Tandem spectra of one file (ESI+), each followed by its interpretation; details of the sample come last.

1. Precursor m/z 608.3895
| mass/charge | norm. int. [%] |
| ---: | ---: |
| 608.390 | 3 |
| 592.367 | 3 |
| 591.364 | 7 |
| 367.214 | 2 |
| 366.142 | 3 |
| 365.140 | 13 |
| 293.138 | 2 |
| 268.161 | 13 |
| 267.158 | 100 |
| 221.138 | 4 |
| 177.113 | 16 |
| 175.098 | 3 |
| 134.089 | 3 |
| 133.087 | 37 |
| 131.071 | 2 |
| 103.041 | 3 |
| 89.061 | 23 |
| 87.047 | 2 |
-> Likely HO-PEG13-OH, OCCOCCOCCOCCOCCOCCOCCOCCOCCOCCOCCOCCOCCO (C26H54O14, [M+NH4]+). Class: Organooxygen compounds. Observed at 3.4 min.
Ranked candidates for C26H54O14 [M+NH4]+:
- HO-PEG13-OH, OCCOCCOCCOCCOCCOCCOCCOCCOCCOCCOCCOCCOCCO 72%
- something else 28%
Assigned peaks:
- 608.390 = C26H58NO14+ (precursor)
- 591.364 = C26H55O14+
- 267.158 = C15H23O4+
- 177.113 = C8H17O4+
- 133.087 = C6H13O3+
- 89.061 = C4H9O2+

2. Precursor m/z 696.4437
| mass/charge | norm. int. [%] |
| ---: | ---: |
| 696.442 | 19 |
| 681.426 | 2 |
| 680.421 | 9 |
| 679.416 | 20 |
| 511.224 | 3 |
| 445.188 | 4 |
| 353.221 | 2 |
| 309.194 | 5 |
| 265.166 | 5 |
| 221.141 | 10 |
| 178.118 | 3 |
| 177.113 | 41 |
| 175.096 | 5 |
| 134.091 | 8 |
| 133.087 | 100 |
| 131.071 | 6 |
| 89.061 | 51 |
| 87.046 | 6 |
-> [M+NH4]+ of C30H62O16; best candidate, uncertain: HO-PEG15-OH, OCCOCCOCCOCCOCCOCCOCCOCCOCCOCCOCCOCCOCCOCCOCCO. This scan alone may not settle the call. Observed at 3.5 min.
Ranked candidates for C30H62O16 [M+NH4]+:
- HO-PEG15-OH, OCCOCCOCCOCCOCCOCCOCCOCCOCCOCCOCCOCCOCCOCCOCCO 69%
- something else 31%
Assigned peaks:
- 696.442 = C30H66NO16+ (precursor)
- 679.416 = C30H63O16+
- 309.194 = C14H29O7+
- 265.166 = C12H25O6+
- 221.141 = C10H21O5+
- 177.113 = C8H17O4+
- 175.096 = C8H15O4+
- 133.087 = C6H13O3+
- 131.071 = C6H11O3+
- 89.061 = C4H9O2+
- 87.046 = C4H7O2+

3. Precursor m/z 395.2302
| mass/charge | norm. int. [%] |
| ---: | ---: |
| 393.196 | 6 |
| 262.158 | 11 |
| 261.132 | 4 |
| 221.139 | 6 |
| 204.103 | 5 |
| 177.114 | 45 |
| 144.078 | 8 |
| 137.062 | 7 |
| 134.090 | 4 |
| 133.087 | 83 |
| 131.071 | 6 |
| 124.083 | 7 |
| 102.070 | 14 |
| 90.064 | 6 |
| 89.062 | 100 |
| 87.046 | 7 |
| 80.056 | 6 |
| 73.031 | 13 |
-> Likely magnesium adduct ion: MgC18H33N3O5+. Observed at 3.7 min.

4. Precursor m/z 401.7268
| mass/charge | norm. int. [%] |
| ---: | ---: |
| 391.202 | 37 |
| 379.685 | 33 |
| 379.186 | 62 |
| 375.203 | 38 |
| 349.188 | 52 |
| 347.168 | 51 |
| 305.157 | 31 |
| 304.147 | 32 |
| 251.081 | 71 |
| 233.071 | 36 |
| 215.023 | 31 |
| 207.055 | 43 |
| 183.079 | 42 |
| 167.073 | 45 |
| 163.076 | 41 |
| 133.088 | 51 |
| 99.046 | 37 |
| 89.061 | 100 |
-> Low-mass fragments fit 89.061 C4H9O2+. Often a marker: 89.061 (polyethylene glycol unit); isomers are possible. Observed at 3.6 min.

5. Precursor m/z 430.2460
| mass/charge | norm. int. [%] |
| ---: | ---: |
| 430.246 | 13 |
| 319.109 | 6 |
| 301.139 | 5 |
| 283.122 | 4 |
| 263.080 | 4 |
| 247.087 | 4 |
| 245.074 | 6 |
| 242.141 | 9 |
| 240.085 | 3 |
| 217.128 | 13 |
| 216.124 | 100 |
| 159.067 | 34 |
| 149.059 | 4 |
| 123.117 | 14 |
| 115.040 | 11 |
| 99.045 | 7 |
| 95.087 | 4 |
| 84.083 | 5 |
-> Likely COC(=O)CCC(=O)OCCN1C(C)(C)CC(OC(=O)CCC(=O)OC)CC1(C)C (C21H35NO8, [M+H]+). Class: Carboxylic acids and derivatives. Observed at 3.4 min.
Ranked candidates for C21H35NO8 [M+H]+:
- COC(=O)CCC(=O)OCCN1C(C)(C)CC(OC(=O)CCC(=O)OC)CC1(C)C 76%
- something else 24%
Assigned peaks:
- 430.246 = C21H36NO8+ (precursor)
- 242.141 = C12H20NO4+
- 216.124 = C10H18NO4+
- 159.067 = C7H11O4+
- 149.059 = C9H9O2+
- 123.117 = C9H15+
- 115.040 = C5H7O3+
- 99.045 = C5H7O2+
- 95.087 = C7H11+

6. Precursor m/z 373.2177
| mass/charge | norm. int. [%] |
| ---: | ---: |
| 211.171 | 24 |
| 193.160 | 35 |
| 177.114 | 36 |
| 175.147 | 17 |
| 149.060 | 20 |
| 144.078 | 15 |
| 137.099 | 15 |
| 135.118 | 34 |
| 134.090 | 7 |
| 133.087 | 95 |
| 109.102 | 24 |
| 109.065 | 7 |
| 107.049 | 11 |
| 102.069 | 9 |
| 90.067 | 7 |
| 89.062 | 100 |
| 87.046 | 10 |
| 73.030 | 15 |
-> Low-mass fragments fit 137.099 C9H13O+, 135.118 C10H15+, 89.062 C4H9O2+, 87.046 C4H7O2+, 73.030 C3H5O2+. Often a marker: 89.062 (polyethylene glycol unit); isomers are possible. Observed at 3.6 min.

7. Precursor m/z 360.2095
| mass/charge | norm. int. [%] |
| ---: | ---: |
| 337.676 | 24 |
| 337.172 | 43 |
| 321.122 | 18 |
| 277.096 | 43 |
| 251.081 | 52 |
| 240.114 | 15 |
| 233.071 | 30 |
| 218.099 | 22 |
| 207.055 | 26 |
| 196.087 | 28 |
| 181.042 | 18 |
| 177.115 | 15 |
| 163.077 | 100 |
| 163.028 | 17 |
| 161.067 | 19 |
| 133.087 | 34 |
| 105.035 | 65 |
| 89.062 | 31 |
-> Low-mass fragments fit 89.062 C4H9O2+. Often a marker: 89.062 (polyethylene glycol unit); isomers are possible. Observed at 3.5 min.

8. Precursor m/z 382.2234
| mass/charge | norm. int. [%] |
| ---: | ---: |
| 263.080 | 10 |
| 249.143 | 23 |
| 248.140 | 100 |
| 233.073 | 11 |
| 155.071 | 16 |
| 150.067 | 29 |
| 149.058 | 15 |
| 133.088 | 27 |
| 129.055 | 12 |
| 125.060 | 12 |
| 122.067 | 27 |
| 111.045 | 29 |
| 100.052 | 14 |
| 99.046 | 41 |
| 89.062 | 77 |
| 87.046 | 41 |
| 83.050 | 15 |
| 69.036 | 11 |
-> Low-mass fragments fit 89.062 C4H9O2+, 87.046 C4H7O2+. Often a marker: 89.062 (polyethylene glycol unit); isomers are possible. Observed at 3.6 min.

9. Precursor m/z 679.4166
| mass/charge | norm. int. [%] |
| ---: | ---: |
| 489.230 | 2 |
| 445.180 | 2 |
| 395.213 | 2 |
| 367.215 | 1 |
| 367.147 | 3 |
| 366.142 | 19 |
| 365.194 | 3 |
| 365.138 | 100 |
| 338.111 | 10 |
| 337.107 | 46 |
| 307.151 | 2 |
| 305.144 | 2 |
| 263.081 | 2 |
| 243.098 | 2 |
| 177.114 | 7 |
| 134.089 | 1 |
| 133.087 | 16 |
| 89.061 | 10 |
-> Best ion formula, uncertain: C30H63O16+. This scan alone may not settle the call. Observed at 3.6 min.

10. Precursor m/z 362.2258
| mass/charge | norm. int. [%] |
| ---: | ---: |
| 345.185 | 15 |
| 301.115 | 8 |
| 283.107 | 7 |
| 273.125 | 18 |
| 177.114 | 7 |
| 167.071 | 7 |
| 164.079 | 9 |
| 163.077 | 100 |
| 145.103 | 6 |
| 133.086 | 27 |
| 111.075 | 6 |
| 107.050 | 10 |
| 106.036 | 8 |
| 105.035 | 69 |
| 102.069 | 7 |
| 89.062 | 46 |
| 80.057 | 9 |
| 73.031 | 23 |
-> Low-mass fragments fit 89.062 C4H9O2+. Often a marker: 89.062 (polyethylene glycol unit); isomers are possible. Observed at 3.6 min.

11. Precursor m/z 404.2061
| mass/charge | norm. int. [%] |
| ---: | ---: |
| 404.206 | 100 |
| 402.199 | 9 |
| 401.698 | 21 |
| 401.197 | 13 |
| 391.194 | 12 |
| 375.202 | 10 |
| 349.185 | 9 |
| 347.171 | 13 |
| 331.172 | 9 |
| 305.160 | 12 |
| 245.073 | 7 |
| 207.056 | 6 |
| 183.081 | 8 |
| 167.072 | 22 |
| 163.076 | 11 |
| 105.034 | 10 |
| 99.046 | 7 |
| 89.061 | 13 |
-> Low-mass fragments fit 99.046 C5H7O2+, 89.061 C4H9O2+. Often a marker: 89.061 (polyethylene glycol unit); isomers are possible. Observed at 3.6 min.

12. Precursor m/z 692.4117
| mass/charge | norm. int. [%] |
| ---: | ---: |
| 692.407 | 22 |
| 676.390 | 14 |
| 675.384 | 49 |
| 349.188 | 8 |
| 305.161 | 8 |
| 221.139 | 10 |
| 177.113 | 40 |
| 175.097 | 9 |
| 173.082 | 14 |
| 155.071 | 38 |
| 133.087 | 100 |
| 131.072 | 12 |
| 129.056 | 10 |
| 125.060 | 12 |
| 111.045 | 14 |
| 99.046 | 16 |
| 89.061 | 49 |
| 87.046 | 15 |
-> Ion C30H62NO16+, likely [M+NH4]+ of C30H58O16; structure open. This scan alone may not settle the call. Observed at 3.4 min.
Assigned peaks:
- 692.407 = C30H62NO16+ (precursor)
- 675.384 = C30H59O16+
- 349.188 = C16H29O8+
- 305.161 = C14H25O7+
- 221.139 = C10H21O5+
- 177.113 = C8H17O4+
- 175.097 = C8H15O4+
- 173.082 = C8H13O4+
- 155.071 = C8H11O3+
- 133.087 = C6H13O3+
- 131.072 = C6H11O3+
- 129.056 = C6H9O3+
- 125.060 = C7H9O2+
- 111.045 = C6H7O2+
- 99.046 = C5H7O2+
- 89.061 = C4H9O2+
- 87.046 = C4H7O2+

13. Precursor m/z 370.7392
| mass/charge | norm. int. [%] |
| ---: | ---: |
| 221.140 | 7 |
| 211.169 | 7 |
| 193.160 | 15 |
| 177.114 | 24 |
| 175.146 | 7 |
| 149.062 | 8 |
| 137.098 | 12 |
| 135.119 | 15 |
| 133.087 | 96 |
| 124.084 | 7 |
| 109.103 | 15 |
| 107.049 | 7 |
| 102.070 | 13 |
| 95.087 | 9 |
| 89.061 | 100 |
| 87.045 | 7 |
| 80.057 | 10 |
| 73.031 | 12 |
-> Low-mass fragments fit 137.098 C9H13O+, 135.119 C10H15+, 109.103 C8H13+, 95.087 C7H11+, 89.061 C4H9O2+, 87.045 C4H7O2+. Often a marker: 89.061 (polyethylene glycol unit); isomers are possible. Observed at 3.6 min.

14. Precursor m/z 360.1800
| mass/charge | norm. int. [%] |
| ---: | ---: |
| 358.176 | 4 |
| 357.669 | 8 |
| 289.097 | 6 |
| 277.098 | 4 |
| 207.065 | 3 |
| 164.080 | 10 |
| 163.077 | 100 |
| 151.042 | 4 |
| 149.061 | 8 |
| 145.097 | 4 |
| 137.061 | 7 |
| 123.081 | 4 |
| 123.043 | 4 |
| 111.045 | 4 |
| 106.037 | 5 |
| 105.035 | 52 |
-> [M+NH4]+ of C20H22O5; best candidate, uncertain: Di(propylene glycol) dibenzoate, CC(COCC(C)OC(=O)c1ccccc1)OC(=O)c1ccccc1. Class: Benzene and substituted derivatives. Observed at 3.4 min.
Ranked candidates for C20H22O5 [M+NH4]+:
- Di(propylene glycol) dibenzoate, CC(COCC(C)OC(=O)c1ccccc1)OC(=O)c1ccccc1 61%
- 2-(2-benzoyloxypropoxy)propyl benzoate, CC(COC(=O)c1ccccc1)OCC(C)OC(=O)c1ccccc1 14%
- 2-(1-benzoyloxypropan-2-yloxy)propyl benzoate, CC(COC(=O)c1ccccc1)OC(C)COC(=O)c1ccccc1 6%
- 3-(3-benzoyloxypropoxy)propyl benzoate, O=C(OCCCOCCCOC(=O)c1ccccc1)c1ccccc1 4%
- something else 15%
Assigned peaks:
- 163.077 = C10H11O2+
- 149.061 = C9H9O2+
- 137.061 = C8H9O2+
- 111.045 = C6H7O2+
- 105.035 = C7H5O+

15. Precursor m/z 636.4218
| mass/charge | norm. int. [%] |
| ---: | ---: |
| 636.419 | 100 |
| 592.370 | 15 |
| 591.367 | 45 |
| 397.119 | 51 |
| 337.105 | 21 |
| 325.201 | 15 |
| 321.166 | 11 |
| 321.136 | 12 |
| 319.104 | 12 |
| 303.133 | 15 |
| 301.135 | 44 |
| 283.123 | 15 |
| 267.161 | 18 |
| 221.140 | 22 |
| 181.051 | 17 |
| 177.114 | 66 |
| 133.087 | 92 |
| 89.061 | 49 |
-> Best ion formula, uncertain: C28H62NO14+. This scan alone may not settle the call. Observed at 3.4 min.
Assigned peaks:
- 636.419 = C28H62NO14+ (precursor)
- 591.367 = C26H55O14+
- 325.201 = C18H29O5+
- 321.136 = C17H21O6+
- 319.104 = C13H19O9+
- 267.161 = C15H23O4+
- 221.140 = C10H21O5+
- 181.051 = C9H9O4+
- 177.114 = C8H17O4+
- 133.087 = C6H13O3+
- 89.061 = C4H9O2+

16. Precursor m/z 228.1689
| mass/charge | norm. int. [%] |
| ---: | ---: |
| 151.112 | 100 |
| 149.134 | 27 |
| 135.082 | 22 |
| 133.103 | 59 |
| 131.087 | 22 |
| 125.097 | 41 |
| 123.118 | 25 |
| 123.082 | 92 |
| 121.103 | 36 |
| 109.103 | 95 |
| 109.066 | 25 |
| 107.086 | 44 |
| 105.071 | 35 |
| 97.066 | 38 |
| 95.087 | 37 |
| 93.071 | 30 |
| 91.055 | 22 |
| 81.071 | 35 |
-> Ion C13H23O3+, likely [M+H]+ of C13H22O3; structure open. The selected precursor is its M+1 isotope peak. Observed at 3.4 min.

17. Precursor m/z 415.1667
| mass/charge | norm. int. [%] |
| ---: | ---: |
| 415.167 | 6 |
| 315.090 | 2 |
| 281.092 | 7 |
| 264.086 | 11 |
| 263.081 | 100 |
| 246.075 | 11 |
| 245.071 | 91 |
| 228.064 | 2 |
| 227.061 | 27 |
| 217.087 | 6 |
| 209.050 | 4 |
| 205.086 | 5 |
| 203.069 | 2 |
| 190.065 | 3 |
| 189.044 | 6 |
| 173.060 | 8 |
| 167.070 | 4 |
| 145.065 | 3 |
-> Ranked ion formulas (unconfirmed): C25H23N2O4+ (score 0.14, explains 94%); C22H27N2O4S+ (score 0.11, explains 100%). Observed at 3.5 min.

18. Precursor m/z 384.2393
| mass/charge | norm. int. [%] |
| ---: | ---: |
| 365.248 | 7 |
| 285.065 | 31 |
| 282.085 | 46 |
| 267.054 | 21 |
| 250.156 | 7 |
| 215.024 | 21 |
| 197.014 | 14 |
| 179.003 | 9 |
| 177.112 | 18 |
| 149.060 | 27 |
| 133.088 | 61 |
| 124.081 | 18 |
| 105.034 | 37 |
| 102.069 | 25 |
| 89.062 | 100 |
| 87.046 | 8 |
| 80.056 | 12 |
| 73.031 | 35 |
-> Low-mass fragments fit 89.062 C4H9O2+, 87.046 C4H7O2+. Often a marker: 89.062 (polyethylene glycol unit); isomers are possible. Observed at 3.7 min.

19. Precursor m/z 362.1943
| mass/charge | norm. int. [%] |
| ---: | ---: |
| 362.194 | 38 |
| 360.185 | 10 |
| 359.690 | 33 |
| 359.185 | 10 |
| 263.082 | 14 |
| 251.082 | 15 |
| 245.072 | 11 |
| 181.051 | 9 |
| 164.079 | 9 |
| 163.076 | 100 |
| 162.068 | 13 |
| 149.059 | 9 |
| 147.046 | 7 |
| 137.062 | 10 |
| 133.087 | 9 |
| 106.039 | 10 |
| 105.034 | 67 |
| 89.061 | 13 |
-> Best ion formula, uncertain: C20H28NO5+. Another ion of the same compound would help confirm this. Observed at 3.5 min.
Assigned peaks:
- 362.194 = C20H28NO5+ (precursor)
- 181.051 = C9H9O4+
- 163.076 = C10H11O2+
- 149.059 = C9H9O2+
- 147.046 = C9H7O2+
- 137.062 = C8H9O2+
- 105.034 = C7H5O+

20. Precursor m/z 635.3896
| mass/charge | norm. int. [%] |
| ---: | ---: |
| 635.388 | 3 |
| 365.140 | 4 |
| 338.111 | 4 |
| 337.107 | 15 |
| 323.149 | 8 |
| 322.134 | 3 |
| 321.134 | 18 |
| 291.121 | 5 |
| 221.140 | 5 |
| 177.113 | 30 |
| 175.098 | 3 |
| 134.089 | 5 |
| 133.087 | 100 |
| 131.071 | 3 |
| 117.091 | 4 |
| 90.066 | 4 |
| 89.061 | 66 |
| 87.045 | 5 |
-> Likely HO-PEG14-OH, OCCOCCOCCOCCOCCOCCOCCOCCOCCOCCOCCOCCOCCOCCO (C28H58O15, [M+H]+). Class: Organooxygen compounds. Observed at 3.5 min.
Ranked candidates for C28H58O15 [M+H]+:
- HO-PEG14-OH, OCCOCCOCCOCCOCCOCCOCCOCCOCCOCCOCCOCCOCCOCCO 80%
- something else 20%
Assigned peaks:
- 635.388 = C28H59O15+ (precursor)
- 323.149 = C17H23O6+
- 321.134 = C17H21O6+
- 221.140 = C10H21O5+
- 177.113 = C8H17O4+
- 133.087 = C6H13O3+
- 89.061 = C4H9O2+
- 87.045 = C4H7O2+

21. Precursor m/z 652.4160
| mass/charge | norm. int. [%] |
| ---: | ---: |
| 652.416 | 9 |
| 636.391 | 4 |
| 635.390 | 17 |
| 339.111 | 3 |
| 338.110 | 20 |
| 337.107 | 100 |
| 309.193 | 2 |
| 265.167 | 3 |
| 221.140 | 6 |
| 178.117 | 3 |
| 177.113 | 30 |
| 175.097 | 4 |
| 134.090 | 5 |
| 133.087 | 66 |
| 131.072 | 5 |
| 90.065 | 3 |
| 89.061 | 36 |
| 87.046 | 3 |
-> The ion is C28H62NO15+. Class: Organooxygen compounds. Observed at 3.5 min.
Assigned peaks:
- 652.416 = C28H62NO15+ (precursor)
- 635.390 = C28H59O15+
- 221.140 = C10H21O5+
- 177.113 = C8H17O4+
- 133.087 = C6H13O3+
- 131.072 = C6H11O3+
- 89.061 = C4H9O2+

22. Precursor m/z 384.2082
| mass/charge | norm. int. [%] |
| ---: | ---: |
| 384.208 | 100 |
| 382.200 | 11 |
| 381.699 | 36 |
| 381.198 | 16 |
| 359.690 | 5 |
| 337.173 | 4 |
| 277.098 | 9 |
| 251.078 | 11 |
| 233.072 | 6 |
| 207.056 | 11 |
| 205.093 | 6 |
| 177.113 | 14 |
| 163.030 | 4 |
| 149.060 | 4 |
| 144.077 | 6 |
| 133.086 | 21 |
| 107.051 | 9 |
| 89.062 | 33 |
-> Low-mass fragments fit 89.062 C4H9O2+. Often a marker: 89.062 (polyethylene glycol unit); isomers are possible. Observed at 3.6 min.

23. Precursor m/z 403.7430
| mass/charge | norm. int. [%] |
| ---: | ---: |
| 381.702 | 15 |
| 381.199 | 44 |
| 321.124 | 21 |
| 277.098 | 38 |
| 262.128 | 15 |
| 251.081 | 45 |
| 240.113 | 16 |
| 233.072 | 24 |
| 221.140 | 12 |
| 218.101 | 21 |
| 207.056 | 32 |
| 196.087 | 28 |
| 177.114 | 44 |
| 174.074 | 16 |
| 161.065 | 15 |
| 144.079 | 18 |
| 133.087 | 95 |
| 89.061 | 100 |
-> Low-mass fragments fit 89.061 C4H9O2+. Often a marker: 89.061 (polyethylene glycol unit); isomers are possible. Observed at 3.7 min.

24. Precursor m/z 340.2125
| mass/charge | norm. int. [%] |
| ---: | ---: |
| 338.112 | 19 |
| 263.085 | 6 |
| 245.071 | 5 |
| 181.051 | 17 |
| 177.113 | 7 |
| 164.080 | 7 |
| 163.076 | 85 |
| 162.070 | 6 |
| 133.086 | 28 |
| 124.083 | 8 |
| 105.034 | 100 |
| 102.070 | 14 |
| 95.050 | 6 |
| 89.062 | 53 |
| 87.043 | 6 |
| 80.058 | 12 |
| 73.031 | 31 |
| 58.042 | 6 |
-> Ranked ion formulas (unconfirmed): C18H30NO5+ (score 0.60, explains 68%). Assuming C18H30NO5+: fragment formulas: 181.051 C9H9O4+, 163.076 C10H11O2+, 105.034 C7H5O+, 95.050 C6H7O+, 87.043 C4H7O2+. Observed at 3.5 min.

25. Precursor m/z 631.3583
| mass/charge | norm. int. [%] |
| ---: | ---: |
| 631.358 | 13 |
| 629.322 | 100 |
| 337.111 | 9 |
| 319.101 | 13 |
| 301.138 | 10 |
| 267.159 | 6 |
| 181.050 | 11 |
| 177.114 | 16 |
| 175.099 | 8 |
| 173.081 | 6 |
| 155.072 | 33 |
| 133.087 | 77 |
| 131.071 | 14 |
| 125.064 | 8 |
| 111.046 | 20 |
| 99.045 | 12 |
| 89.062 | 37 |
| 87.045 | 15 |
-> Best ion formula, uncertain: C28H55O15+. This scan alone may not settle the call. Observed at 3.4 min.
Assigned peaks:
- 631.358 = C28H55O15+ (precursor)
- 267.159 = C15H23O4+
- 181.050 = C9H9O4+
- 177.114 = C8H17O4+
- 175.099 = C8H15O4+
- 173.081 = C8H13O4+
- 155.072 = C8H11O3+
- 133.087 = C6H13O3+
- 131.071 = C6H11O3+
- 111.046 = C6H7O2+
- 99.045 = C5H7O2+
- 89.062 = C4H9O2+
- 87.045 = C4H7O2+

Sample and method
Organism: Homo sapiens
Instrument: maXis
Preparation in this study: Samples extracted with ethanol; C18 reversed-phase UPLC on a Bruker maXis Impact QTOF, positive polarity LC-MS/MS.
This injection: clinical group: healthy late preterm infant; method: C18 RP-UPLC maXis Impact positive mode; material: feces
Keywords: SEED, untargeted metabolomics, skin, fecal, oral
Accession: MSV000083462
